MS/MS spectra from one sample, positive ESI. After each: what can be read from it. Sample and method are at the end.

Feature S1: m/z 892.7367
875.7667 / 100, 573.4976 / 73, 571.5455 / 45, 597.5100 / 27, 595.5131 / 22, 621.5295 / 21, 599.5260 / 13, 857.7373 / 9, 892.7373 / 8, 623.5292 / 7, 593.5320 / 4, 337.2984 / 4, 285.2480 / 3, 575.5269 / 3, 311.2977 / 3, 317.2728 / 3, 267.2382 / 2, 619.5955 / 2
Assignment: Ion formula probably C57H98NO6+. Likely class: Glycerolipids. Retention 1560 s.

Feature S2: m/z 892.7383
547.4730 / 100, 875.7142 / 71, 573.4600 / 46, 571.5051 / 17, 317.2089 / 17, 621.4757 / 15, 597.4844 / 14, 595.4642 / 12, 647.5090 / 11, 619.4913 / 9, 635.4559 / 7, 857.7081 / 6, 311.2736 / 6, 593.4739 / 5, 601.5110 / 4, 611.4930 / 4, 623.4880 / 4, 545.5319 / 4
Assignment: Ion formula probably C57H98NO6+. Likely class: Glycerolipids. Retention 1570 s.

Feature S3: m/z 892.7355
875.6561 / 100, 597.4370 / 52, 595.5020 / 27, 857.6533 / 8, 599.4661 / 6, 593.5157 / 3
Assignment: Ion formula probably C57H98NO6+. This scan alone may not settle the call. Some main peaks are unassigned, so the spectrum may be mixed. Retention 1549 s.

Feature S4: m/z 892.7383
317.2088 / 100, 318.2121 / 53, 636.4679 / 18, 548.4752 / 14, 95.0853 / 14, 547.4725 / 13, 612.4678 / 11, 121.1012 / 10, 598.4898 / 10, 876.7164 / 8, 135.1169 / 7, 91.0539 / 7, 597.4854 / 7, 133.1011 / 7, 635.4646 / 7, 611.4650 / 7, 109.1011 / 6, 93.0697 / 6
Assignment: The ion is C57H98NO6+. Retention 1569 s.

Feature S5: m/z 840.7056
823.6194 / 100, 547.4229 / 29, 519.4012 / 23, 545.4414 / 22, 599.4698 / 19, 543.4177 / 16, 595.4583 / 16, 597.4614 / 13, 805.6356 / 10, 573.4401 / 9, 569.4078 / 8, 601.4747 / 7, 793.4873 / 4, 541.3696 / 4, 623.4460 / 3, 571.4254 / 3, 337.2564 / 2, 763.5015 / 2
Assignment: The ion is C53H94NO6+. This scan alone may not settle the call. Some main peaks are unassigned, so the spectrum may be mixed. Retention 1546 s.

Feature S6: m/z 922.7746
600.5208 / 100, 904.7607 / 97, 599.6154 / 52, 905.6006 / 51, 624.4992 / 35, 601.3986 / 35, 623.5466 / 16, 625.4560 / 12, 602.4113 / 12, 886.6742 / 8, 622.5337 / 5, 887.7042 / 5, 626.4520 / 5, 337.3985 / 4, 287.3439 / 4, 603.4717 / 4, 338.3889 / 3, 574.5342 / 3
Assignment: Ion formula probably C59H102NO6+. The selected precursor is its M+2 isotope peak. Retention 1591 s.

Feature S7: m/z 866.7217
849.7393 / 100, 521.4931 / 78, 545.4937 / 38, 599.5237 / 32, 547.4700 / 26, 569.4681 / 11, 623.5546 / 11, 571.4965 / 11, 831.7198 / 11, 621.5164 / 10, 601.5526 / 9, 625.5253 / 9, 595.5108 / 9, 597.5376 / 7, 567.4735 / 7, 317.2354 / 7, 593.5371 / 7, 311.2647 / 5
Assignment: Ion formula probably C55H96NO6+. Retention 1566 s.

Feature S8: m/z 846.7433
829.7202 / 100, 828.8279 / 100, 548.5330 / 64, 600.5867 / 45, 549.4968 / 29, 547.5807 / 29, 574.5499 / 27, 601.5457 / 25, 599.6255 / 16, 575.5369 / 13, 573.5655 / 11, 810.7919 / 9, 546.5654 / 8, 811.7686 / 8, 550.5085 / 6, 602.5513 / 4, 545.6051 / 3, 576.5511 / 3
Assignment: The ion is C53H98NO6+. The selected precursor is its M+2 isotope peak. Retention 1594 s.

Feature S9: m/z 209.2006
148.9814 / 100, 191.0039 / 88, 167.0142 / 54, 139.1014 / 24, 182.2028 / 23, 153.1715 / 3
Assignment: The ion is C13H25N2+. This scan alone may not settle the call. Some main peaks are unassigned, so the spectrum may be mixed. Retention 1550 s.

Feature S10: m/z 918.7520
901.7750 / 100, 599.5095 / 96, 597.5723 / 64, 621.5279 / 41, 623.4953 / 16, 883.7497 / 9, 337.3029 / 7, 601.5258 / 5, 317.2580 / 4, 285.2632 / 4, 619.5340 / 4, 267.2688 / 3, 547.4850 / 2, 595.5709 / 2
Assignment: The ion is C59H100NO6+. Retention 1566 s.

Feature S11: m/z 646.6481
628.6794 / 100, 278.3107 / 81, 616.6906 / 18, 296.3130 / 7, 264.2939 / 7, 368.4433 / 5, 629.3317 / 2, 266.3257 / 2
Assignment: The ion is C43H84NO2+. This scan alone may not settle the call. Some main peaks are unassigned, so the spectrum may be mixed. Retention 1522 s.

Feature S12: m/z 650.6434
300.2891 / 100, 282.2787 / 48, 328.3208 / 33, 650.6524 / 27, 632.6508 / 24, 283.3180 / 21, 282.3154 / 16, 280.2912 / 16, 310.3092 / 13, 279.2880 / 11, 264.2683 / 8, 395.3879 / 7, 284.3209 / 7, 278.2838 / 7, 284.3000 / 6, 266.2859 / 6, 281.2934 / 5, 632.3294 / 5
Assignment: C42H84NO3+; most likely C42H85NO4 as [M+H-H2O]+. No structure assigned. Likely class: Sphingolipids. Retention 1516 s.

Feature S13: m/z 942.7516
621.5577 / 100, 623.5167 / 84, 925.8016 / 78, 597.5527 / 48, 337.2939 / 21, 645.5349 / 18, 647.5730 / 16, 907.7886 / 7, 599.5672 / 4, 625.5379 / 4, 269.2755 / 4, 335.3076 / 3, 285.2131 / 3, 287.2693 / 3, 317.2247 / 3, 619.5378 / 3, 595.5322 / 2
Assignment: Ion formula probably C61H100NO6+. Retention 1556 s.

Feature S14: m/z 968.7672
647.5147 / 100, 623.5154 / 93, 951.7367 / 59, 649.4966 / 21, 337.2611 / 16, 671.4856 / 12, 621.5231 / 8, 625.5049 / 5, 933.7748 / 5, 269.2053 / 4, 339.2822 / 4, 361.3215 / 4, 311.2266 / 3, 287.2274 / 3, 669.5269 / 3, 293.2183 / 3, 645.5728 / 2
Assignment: The ion is C63H102NO6+. Retention 1571 s.

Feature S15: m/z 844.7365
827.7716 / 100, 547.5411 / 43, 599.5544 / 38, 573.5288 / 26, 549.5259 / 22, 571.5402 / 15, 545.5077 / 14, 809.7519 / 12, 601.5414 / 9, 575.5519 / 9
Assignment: Ion formula probably C53H98NO6+. This scan alone may not settle the call. Some main peaks are unassigned, so the spectrum may be mixed. Retention 1598 s.

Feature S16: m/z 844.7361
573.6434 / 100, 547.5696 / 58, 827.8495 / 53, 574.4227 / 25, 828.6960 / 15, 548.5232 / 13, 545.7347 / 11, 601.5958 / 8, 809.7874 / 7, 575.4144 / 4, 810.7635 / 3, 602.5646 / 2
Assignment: Ion formula probably C53H98NO6+. Retention 1589 s.

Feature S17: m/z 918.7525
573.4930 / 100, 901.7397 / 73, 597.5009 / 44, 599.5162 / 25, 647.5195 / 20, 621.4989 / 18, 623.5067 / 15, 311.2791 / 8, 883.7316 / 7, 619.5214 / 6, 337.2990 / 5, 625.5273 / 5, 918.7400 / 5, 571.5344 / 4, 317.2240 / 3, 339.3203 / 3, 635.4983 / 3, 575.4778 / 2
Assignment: The ion is C59H100NO6+. Retention 1575 s.

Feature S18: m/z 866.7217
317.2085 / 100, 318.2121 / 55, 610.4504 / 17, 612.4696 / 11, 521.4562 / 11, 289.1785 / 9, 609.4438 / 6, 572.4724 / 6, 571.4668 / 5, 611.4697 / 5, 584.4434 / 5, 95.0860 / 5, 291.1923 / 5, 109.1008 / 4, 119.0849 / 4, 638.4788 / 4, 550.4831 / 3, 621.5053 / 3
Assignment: Ion formula probably C55H96NO6+. Retention 1566 s.

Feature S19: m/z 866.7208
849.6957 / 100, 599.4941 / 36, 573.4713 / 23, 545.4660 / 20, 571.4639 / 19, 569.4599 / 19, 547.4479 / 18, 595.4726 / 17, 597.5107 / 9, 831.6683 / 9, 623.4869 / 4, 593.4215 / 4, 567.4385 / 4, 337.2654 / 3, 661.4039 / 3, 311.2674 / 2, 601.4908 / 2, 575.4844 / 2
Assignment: The ion is C55H96NO6+. Likely class: Glycerolipids. This scan alone may not settle the call. Retention 1554 s.

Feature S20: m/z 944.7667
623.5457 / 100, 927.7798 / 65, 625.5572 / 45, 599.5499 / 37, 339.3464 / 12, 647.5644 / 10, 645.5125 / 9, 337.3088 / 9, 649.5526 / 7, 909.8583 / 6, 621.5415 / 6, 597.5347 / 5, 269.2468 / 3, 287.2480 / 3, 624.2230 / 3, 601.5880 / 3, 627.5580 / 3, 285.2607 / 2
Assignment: Ion formula probably C61H102NO6+. Likely class: Glycerolipids. This scan alone may not settle the call. Retention 1586 s.

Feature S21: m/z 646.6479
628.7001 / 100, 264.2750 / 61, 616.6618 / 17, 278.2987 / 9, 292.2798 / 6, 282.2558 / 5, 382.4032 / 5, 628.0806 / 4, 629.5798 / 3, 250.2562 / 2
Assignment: The ion is C43H84NO2+. This scan alone may not settle the call. Some main peaks are unassigned, so the spectrum may be mixed. Retention 1534 s.

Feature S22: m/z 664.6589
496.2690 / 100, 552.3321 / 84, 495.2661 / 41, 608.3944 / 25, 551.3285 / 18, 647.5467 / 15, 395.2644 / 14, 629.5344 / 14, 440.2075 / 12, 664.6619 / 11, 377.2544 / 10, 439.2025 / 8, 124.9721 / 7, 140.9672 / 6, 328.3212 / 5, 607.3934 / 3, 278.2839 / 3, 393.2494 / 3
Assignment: Ion formula probably C43H86NO3+. Some main peaks are unassigned, so the spectrum may be mixed. Retention 1524 s.

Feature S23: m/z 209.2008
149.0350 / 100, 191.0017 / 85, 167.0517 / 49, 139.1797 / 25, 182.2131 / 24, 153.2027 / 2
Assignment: The ion is C13H25N2+. This scan alone may not settle the call. Some main peaks are unassigned, so the spectrum may be mixed. Retention 1525 s.

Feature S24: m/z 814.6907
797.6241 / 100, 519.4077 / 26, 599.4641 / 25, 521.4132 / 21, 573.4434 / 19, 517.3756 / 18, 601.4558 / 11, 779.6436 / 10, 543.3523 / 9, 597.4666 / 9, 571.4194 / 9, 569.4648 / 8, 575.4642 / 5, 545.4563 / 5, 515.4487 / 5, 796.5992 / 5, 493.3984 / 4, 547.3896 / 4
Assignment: The ion is C51H92NO6+. This scan alone may not settle the call. Some main peaks are unassigned, so the spectrum may be mixed. Retention 1540 s.

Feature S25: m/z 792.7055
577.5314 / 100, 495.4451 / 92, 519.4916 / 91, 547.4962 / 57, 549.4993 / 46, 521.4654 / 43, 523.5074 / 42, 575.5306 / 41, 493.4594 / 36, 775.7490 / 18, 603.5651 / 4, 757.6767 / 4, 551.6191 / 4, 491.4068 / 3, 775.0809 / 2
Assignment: The ion is C49H94NO6+. Retention 1597 s.

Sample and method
Sample origin: Homo sapiens
Run details: material: plasma; method: LC-MS positive mode, Orbitrap Velos, CSH column; extract: modified Folch chloroform/methanol
Dataset: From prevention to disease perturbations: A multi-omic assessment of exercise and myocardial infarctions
